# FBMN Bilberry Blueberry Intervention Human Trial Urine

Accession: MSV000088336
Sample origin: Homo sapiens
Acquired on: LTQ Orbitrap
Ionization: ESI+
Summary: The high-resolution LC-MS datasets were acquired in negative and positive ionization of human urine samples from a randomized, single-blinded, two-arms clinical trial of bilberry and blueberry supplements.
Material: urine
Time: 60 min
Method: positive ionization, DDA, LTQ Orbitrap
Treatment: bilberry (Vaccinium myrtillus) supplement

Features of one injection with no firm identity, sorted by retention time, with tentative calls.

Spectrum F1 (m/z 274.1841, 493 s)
mz:70.9874 ab:8
mz:70.9976 ab:10
mz:71.0043 ab:14
mz:71.0123 ab:10 (C3H3O2+)
mz:71.0163 ab:11
mz:71.0357 ab:9
mz:71.0522 ab:10
mz:197.2055 ab:10
mz:229.1244 ab:10 (C12H21O2S+ loss of C2H7N)
mz:257.1566 ab:100 (C14H25O2S+ loss of NH3)
Result: Best ion formula, uncertain: C14H28NO2S+. This scan alone may not settle the call. (p = 0.76)

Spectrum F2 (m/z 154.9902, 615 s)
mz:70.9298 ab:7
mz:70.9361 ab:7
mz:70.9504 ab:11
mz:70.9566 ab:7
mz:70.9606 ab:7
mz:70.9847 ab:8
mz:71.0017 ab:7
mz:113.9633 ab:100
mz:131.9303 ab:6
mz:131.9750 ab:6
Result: Reads as inorganic or metal-containing ion. (p = 0.80)

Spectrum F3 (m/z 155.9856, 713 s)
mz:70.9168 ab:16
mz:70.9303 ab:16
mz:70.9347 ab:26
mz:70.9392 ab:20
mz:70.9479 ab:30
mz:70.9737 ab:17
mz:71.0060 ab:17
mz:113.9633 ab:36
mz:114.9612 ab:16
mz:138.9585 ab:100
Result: Reads as inorganic or metal-containing ion. (p = 0.80)
